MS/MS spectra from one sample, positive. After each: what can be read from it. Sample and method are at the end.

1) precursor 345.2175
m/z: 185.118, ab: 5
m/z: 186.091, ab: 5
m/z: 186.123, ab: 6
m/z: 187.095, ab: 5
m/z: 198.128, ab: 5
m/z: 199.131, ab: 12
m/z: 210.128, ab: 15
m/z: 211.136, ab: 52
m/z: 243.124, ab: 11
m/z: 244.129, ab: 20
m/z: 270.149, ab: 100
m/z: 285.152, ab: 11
Ion formula probably C20H29N2O3+. Observed at 162 s.
Peak assignments: 270.149: C17H20NO2+ (C3H9NO lost) | 211.136: C15H17N+• | 210.128: C15H16N+ | 198.128: C14H16N+ | 186.091: C12H12NO+ | 185.118: C10H17O3+

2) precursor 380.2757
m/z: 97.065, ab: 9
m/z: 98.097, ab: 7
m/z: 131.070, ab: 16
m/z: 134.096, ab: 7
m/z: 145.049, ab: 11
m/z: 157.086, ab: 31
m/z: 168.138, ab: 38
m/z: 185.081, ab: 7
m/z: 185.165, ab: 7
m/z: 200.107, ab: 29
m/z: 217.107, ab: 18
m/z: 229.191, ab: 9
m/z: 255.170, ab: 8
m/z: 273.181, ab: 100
Small ions: 168.138 C10H18NO+, 157.086 C8H13O3+, 134.096 C9H12N+, 131.070 C6H11O3+, 98.097 C6H12N+, 97.065 C6H9O+. Observed at 163 s.

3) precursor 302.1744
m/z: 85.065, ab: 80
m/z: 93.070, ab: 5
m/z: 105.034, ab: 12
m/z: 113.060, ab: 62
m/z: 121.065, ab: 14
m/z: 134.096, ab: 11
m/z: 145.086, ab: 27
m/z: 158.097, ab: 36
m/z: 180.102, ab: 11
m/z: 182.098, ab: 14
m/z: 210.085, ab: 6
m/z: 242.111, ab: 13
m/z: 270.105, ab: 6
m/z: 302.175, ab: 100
Ion formula probably C18H24NO3+. Observed at 166 s.
Peak assignments: 302.175: C18H24NO3+ precursor | 180.102: C10H14NO2+ | 158.097: C11H12N+ | 145.086: C7H13O3+ | 134.096: C9H12N+ | 121.065: C8H9O+ | 113.060: C6H9O2+ | 105.034: C7H5O+ | 93.070: C7H9+ | 85.065: C5H9O+

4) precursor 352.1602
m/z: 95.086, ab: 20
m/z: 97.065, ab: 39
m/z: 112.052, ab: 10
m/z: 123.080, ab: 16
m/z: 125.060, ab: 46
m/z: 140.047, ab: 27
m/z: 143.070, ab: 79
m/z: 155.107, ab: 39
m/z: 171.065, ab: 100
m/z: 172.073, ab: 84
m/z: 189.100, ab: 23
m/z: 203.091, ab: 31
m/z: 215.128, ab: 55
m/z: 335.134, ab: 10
Ion formula C14H26NO9+; adduct and structure open. Class: Carboxylic acids and derivatives. A better scan would help confirm this. Observed at 168 s.
Peak assignments: 335.134: C14H23O9+ (NH3 lost) | 215.128: C11H19O4+ | 203.091: C9H15O5+ | 171.065: C8H11O4+ | 155.107: C9H15O2+ | 143.070: C7H11O3+ | 140.047: C7H8O3+• | 125.060: C7H9O2+ | 123.080: C8H11O+ | 97.065: C6H9O+ | 95.086: C7H11+

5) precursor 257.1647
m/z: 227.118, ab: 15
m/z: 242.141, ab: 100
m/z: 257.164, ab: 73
Ion formula probably C16H21N2O+. A better scan would help confirm this. Observed at 170 s.
Peak assignments: 257.164: C16H21N2O+ precursor | 242.141: C15H18N2O+• | 227.118: C14H15N2O+ (C2H6 lost)

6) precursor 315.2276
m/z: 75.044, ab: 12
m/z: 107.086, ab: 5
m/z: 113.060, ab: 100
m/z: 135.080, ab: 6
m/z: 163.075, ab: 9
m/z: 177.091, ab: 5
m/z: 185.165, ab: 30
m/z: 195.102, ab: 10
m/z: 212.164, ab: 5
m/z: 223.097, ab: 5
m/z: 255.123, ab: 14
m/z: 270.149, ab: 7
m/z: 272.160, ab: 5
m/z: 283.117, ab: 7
Ion formula probably C16H31N2O4+. Observed at 171 s.
Peak assignments: 212.164: C12H22NO2+ | 185.165: C10H21N2O+ | 163.075: C10H11O2+ | 135.080: C9H11O+ | 113.060: C6H9O2+ | 107.086: C8H11+ | 75.044: C3H7O2+

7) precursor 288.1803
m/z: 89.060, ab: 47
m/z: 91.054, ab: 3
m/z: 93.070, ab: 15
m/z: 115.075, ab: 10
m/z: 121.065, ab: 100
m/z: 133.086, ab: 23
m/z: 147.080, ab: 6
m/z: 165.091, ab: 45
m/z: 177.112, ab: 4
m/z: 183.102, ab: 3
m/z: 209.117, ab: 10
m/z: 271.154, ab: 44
Likely 2-[2-[2-(2-phenoxyethoxy)ethoxy]ethoxy]ethanol, OCCOCCOCCOCCOc1ccccc1 (C14H22O5, [M+NH4]+). Class: Phenol ethers. Observed at 176 s.
Candidates for C14H22O5 [M+NH4]+, with the chance of each: 2-[2-[2-(2-phenoxyethoxy)ethoxy]ethoxy]ethanol, OCCOCCOCCOCCOc1ccccc1: 0.75 | not listed: 0.25
Peak assignments: 271.154: C14H23O5+ (NH3 lost) | 209.117: C12H17O3+ (piece *CCOCCOCCOc1ccccc1) | 177.112: C8H17O4+ (piece *CCOCCOCCOCCO) | 147.080: C10H11O+ | 133.086: C6H13O3+ (piece *CCOCCOCCO) | 121.065: C8H9O+ (piece *CCOc1ccccc1) | 115.075: C6H11O2+ | 93.070: C7H9+ | 89.060: C4H9O2+ (piece *CCOCCO)

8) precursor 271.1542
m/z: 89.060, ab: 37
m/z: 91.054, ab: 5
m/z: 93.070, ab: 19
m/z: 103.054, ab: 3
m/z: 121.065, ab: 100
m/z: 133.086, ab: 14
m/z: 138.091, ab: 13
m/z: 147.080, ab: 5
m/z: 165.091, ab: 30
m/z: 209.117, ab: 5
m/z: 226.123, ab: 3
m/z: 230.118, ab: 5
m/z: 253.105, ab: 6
Likely 2-[2-[2-(2-phenoxyethoxy)ethoxy]ethoxy]ethanol, OCCOCCOCCOCCOc1ccccc1 (C14H22O5, [M+H]+). Class: Phenol ethers. Observed at 176 s.
Candidates for C14H22O5 [M+H]+, with the chance of each: 2-[2-[2-(2-phenoxyethoxy)ethoxy]ethoxy]ethanol, OCCOCCOCCOCCOc1ccccc1: 0.75 | not listed: 0.25
Peak assignments: 209.117: C12H17O3+ (piece *CCOCCOCCOc1ccccc1) | 165.091: C10H13O2+ (piece *CCOCCOc1ccccc1) | 147.080: C10H11O+ | 133.086: C6H13O3+ (piece *CCOCCOCCO) | 121.065: C8H9O+ (piece *CCOc1ccccc1) | 93.070: C7H9+ | 91.054: C7H7+ | 89.060: C4H9O2+ (piece *CCOCCO)

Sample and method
Sample origin: Homo sapiens
Mass spectrometer: Q Exactive
Extract: methanol-water (1:1)
Clinical group: no disease reported
Material: tooth powder
Method: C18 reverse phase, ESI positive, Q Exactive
Project: phase2 1000 teeth
